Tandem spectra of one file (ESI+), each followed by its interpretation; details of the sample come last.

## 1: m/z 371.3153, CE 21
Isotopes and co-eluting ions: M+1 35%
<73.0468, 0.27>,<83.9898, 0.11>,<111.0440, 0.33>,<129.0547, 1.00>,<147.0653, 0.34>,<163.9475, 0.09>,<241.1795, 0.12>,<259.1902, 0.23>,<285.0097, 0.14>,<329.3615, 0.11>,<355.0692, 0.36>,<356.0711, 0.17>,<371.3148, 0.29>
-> Likely Di(2-ethylhexyl) adipate, CCCCC(CC)COC(=O)CCCCC(=O)OCC(CC)CCCC (C22H42O4, [M+H]+). Retention time: 21.3 min.
Chance of each structure for C22H42O4 [M+H]+: Di(2-ethylhexyl) adipate, CCCCC(CC)COC(=O)CCCCC(=O)OCC(CC)CCCC 0.88; Dioctyl adipate, CCCCCCCCOC(=O)CCCCC(=O)OCCCCCCCC 0.03; not listed 0.09
Peak formulas, by exact mass: 111.0440 = C6H7O2+; 129.0547 = C6H9O3+; 147.0653 = C6H11O4+; 241.1795 = C14H25O3+ (*C(=O)CCCCC(=O)OCC(CC)CCCC); 259.1902 = C14H27O4+ (*OC(=O)CCCCC(=O)OCC(CC)CCCC); 371.3148 = C22H43O4+ precursor

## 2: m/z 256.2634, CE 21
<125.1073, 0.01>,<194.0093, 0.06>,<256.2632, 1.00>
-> The ion is C16H34NO+. May be an in-source fragment. The spectrum may be mixed. Retention time: 21.4 min.

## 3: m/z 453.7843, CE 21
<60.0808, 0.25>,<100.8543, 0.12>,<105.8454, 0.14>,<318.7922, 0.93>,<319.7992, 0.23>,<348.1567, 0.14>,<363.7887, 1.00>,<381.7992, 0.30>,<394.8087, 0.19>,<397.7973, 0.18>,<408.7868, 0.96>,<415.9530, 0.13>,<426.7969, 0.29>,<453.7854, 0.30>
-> Likely inorganic or metal-containing ion. The spectrum may be mixed. Retention time: 21.4 min.

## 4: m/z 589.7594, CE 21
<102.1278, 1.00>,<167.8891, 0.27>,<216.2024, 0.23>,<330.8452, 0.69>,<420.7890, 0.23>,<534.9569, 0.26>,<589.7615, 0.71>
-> Likely inorganic or metal-containing ion. The spectrum may be mixed. Retention time: 21.4 min.

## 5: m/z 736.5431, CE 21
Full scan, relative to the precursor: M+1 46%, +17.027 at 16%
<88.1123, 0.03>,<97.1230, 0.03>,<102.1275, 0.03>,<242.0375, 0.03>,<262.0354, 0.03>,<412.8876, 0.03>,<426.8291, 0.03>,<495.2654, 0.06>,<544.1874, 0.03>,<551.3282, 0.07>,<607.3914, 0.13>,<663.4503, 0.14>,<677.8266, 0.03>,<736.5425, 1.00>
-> Best ion formula, uncertain: C51H71NNaO+. This scan alone may not settle the call. Retention time: 21.5 min.

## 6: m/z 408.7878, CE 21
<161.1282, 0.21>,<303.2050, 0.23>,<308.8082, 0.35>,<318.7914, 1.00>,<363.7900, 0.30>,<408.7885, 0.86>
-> Likely inorganic or metal-containing ion. Retention time: 21.5 min.

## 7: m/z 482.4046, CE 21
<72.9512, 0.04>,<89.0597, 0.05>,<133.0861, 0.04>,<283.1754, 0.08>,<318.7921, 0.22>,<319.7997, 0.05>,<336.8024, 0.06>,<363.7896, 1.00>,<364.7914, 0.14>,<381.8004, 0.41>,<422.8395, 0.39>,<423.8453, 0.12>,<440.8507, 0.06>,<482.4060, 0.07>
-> Best ion formula, uncertain: C25H56NO7+. The call may need more than this one scan. Much of the strong signal is not assigned to this ion. The spectrum may be mixed. Retention time: 21.5 min.

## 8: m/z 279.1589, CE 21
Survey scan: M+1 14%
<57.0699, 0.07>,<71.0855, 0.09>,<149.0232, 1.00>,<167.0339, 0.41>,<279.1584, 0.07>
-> [M+H]+ of C16H22O4; best candidate, uncertain: MEHP, CCCCC(CC)COC(=O)c1ccccc1C(=O)O. Retention time: 21.5 min.
Chance of each structure for C16H22O4 [M+H]+: MEHP, CCCCC(CC)COC(=O)c1ccccc1C(=O)O 0.67; Octyl hydrogen phthalate, CCCCCCCCOC(=O)c1ccccc1C(=O)O 0.04; not listed 0.29
Peak formulas, by exact mass: 57.0699 = C4H9+; 71.0855 = C5H11+; 149.0232 = C8H5O3+; 167.0339 = C8H7O4+; 279.1584 = C16H23O4+ precursor

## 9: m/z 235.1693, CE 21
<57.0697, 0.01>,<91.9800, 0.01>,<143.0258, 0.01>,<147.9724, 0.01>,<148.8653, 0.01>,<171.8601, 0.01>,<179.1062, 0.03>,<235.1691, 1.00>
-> Ion C15H23O2+, likely [M+H]+ of C15H22O2; structure open. Retention time: 21.5 min.

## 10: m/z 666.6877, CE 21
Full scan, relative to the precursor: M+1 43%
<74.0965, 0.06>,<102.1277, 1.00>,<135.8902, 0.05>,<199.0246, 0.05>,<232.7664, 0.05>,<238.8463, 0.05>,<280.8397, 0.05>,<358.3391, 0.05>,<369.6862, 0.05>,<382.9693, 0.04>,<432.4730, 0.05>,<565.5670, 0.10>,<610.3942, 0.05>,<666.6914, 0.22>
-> Candidate ion formulas, none certain: C42H88N3O2+ 0.10. Retention time: 21.5 min.

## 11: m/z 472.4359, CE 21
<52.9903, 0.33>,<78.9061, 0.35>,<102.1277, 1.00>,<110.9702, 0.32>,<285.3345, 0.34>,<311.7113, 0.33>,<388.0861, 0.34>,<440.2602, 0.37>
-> Best ion formula, uncertain: C28H58NO4+. This scan alone may not settle the call. Much of the strong signal is not assigned to this ion. The spectrum may be mixed. Retention time: 21.5 min.

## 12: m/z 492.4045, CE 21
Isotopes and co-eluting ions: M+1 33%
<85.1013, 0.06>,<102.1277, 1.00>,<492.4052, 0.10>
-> [M+H]+ of C30H53NO4; best candidate, uncertain: CCCCCCNC(=O)CCC(C)C1CCC2C3C(O)CC4CC(O)CCC4(C)C3CC(O)C12C. Retention time: 21.5 min.
Chance of each structure for C30H53NO4 [M+H]+: CCCCCCNC(=O)CCC(C)C1CCC2C3C(O)CC4CC(O)CCC4(C)C3CC(O)C12C 0.51; CCCCCCNC(=O)CCC(C)C1CCC2C3C(O)C(O)C4CC(O)CCC4(C)C3CCC12C (in silico) 0.04; not listed 0.45
Peak formulas, by exact mass: 85.1013 = C6H13+; 102.1277 = C6H16N+; 492.4052 = C30H54NO4+ precursor

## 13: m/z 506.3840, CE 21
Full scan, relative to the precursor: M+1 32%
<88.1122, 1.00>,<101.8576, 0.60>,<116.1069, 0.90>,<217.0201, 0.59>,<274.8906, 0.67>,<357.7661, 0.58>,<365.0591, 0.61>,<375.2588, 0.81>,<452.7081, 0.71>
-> The ion is C30H52NO5+. Much of the strong signal is not assigned to this ion. Retention time: 21.5 min.

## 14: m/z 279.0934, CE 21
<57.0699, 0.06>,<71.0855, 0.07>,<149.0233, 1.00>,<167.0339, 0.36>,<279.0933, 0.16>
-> No annotation. The spectrum may be mixed. Retention time: 21.5 min.

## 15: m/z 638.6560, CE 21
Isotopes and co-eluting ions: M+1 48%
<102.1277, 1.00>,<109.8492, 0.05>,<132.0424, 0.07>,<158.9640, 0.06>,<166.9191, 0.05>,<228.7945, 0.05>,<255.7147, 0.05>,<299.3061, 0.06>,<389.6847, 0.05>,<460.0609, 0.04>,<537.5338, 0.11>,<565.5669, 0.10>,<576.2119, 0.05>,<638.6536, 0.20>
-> Candidate ion formulas, none certain: C40H84N3O2+ 0.22. Retention time: 21.6 min.

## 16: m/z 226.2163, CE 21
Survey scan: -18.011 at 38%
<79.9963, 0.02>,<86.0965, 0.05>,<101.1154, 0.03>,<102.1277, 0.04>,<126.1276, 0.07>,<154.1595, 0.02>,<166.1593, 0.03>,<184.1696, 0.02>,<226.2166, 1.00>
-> Best ion formula, uncertain: C14H28NO+. Retention time: 21.6 min.
Peak formulas, by exact mass: 86.0965 = C5H12N+; 102.1277 = C6H16N+; 126.1276 = C8H16N+; 154.1595 = C10H20N+; 166.1593 = C11H20N+; 184.1696 = C11H22NO+; 226.2166 = C14H28NO+ precursor

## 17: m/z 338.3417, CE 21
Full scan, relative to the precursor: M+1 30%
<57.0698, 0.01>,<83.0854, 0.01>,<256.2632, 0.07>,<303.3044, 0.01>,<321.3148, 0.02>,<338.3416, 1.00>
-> Ion C22H44NO+, likely [M+H]+ of C22H43NO; structure open. Retention time: 21.6 min.
Chance of each structure for C22H43NO [M+H]+: N-cyclohexylhexadecanamide, CCCCCCCCCCCCCCCC(=O)NC1CCCCC1 0.11; not listed 0.89
Peak formulas, by exact mass: 57.0698 = C4H9+; 83.0854 = C6H11+; 256.2632 = C16H34NO+; 303.3044 = C22H39+; 321.3148 = C22H41O+; 338.3416 = C22H44NO+ precursor

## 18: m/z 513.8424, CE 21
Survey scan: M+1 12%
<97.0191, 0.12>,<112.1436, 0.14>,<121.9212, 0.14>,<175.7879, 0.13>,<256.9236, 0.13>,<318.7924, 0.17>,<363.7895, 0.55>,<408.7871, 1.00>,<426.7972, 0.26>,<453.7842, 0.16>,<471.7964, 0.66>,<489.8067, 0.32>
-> Likely inorganic or metal-containing ion. Retention time: 21.6 min.

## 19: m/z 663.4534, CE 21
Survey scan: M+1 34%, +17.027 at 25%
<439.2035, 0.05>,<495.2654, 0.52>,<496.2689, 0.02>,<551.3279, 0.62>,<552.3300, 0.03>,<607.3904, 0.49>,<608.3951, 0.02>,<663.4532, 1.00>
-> Likely Tris(2,4-di-tert-butylphenyl)phosphate, CC(C)(C)c1ccc(OP(=O)(Oc2ccc(C(C)(C)C)cc2C(C)(C)C)Oc2ccc(C(C)(C)C)cc2C(C)(C)C)c(C(C)(C)C)c1 (C42H63O4P, [M+H]+). Retention time: 21.6 min.
Chance of each structure for C42H63O4P [M+H]+: Tris(2,4-di-tert-butylphenyl)phosphate, CC(C)(C)c1ccc(OP(=O)(Oc2ccc(C(C)(C)C)cc2C(C)(C)C)Oc2ccc(C(C)(C)C)cc2C(C)(C)C)c(C(C)(C)C)c1 0.81; not listed 0.19
Peak formulas, by exact mass: 439.2035 = C26H32O4P+; 495.2654 = C30H40O4P+; 551.3279 = C34H48O4P+; 607.3904 = C38H56O4P+; 663.4532 = C42H64O4P+ precursor

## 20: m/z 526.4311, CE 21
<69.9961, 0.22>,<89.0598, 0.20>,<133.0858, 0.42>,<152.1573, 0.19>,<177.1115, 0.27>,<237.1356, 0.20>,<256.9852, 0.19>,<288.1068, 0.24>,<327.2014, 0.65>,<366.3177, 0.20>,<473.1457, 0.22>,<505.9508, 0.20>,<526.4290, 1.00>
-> Best ion formula, uncertain: C27H60NO8+. The call may need more than this one scan. Retention time: 21.6 min.

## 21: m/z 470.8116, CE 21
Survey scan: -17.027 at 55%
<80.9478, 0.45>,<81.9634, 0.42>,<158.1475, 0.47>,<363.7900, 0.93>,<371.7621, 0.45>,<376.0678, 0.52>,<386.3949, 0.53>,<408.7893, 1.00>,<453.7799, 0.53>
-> Likely inorganic or metal-containing ion. Retention time: 21.6 min.

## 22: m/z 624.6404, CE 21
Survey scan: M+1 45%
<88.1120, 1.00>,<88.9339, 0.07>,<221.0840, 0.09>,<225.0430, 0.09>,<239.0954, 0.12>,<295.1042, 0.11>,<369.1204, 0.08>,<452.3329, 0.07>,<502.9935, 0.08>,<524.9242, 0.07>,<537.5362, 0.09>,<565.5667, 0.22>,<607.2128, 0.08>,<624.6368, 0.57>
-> Losses from the precursor: C3H9N to 565.5667. Retention time: 21.6 min.

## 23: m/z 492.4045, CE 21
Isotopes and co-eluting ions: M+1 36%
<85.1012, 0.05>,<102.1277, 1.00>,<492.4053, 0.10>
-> [M+H]+ of C30H53NO4; best candidate, uncertain: CCCCCCNC(=O)CCC(C)C1CCC2C3C(O)CC4CC(O)CCC4(C)C3CC(O)C12C. Retention time: 21.7 min.
Chance of each structure for C30H53NO4 [M+H]+: CCCCCCNC(=O)CCC(C)C1CCC2C3C(O)CC4CC(O)CCC4(C)C3CC(O)C12C 0.51; CCCCCCNC(=O)CCC(C)C1CCC2C3C(O)C(O)C4CC(O)CCC4(C)C3CCC12C (in silico) 0.04; not listed 0.45
Peak formulas, by exact mass: 85.1012 = C6H13+; 102.1277 = C6H16N+; 492.4053 = C30H54NO4+ precursor

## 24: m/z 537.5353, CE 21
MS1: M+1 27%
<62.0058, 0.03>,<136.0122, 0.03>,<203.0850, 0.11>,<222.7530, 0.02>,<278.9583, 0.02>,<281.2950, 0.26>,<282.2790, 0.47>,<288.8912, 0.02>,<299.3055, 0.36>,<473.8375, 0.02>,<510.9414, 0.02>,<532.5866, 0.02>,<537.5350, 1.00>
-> [M+H]+ of C34H68N2O2; probably N-[2-(hexadecanoylamino)ethyl]hexadecanamide, CCCCCCCCCCCCCCCC(=O)NCCNC(=O)CCCCCCCCCCCCCCC or a near isomer. Retention time: 21.7 min.
Chance of each structure for C34H68N2O2 [M+H]+: N-[2-(hexadecanoylamino)ethyl]hexadecanamide, CCCCCCCCCCCCCCCC(=O)NCCNC(=O)CCCCCCCCCCCCCCC 0.70; 2-hexyl-N-[2-(2-hexyldecanoylamino)ethyl]decanamide, CCCCCCCCC(CCCCCC)C(=O)NCCNC(=O)C(CCCCCC)CCCCCCCC 0.04; not listed 0.26
Peak formulas, by exact mass: 281.2950 = C18H37N2+; 282.2790 = C18H36NO+; 299.3055 = C18H39N2O+; 537.5350 = C34H69N2O2+ precursor

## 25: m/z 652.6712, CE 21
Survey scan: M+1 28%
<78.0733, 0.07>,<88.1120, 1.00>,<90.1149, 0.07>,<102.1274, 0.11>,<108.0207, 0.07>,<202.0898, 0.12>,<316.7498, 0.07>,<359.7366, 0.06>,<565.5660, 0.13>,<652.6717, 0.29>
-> Candidate ion formulas, none certain: C41H86N3O2+ 0.28. Retention time: 21.7 min.

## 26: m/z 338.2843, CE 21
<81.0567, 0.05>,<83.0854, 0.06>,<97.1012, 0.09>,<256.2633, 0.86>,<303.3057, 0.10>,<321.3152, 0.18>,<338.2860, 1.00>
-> Unknown. The spectrum may be mixed. Retention time: 21.7 min.

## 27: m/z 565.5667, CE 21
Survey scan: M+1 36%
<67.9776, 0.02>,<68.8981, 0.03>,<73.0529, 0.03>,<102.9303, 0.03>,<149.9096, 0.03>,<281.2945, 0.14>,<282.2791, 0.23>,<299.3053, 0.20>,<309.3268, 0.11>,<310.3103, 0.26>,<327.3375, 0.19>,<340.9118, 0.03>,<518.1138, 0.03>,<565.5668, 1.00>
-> [M+H]+ of C36H72N2O2; probably N-[2-(hexadecanoylamino)ethyl]octadecanamide, CCCCCCCCCCCCCCCCCC(=O)NCCNC(=O)CCCCCCCCCCCCCCC or a near isomer. Retention time: 21.7 min.
Chance of each structure for C36H72N2O2 [M+H]+: N-[2-(hexadecanoylamino)ethyl]octadecanamide, CCCCCCCCCCCCCCCCCC(=O)NCCNC(=O)CCCCCCCCCCCCCCC 0.71; not listed 0.29
Peak formulas, by exact mass: 281.2945 = C18H37N2+; 282.2791 = C18H36NO+; 299.3053 = C18H39N2O+; 309.3268 = C20H41N2+; 310.3103 = C20H40NO+; 327.3375 = C20H43N2O+; 565.5668 = C36H73N2O2+ precursor

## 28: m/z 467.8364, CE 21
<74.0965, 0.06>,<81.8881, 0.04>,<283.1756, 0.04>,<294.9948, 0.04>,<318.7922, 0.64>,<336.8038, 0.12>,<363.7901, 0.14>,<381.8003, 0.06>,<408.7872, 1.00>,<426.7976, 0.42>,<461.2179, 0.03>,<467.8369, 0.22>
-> Likely inorganic or metal-containing ion. Retention time: 21.7 min.

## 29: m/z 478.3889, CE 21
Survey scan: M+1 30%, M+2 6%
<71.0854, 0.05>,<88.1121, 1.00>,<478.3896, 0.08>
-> Best ion formula, uncertain: C29H52NO4+. Retention time: 21.7 min.
Peak formulas, by exact mass: 71.0854 = C5H11+; 88.1121 = C5H14N+; 478.3896 = C29H52NO4+ precursor

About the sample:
Organism: Homo sapiens; human cytomegalovirus
Acquired on: Thermo Orbitrap Exploris 240
Preparation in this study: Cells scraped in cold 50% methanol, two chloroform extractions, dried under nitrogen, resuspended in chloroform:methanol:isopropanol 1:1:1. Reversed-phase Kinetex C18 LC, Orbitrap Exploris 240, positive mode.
Time: 72 hours post infection
Material: cultured primary fibroblast cells
Strain: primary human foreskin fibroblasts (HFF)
Treatment: HCMV infection with vehicle (water)
Method: positive mode, reversed phase C18
Dataset: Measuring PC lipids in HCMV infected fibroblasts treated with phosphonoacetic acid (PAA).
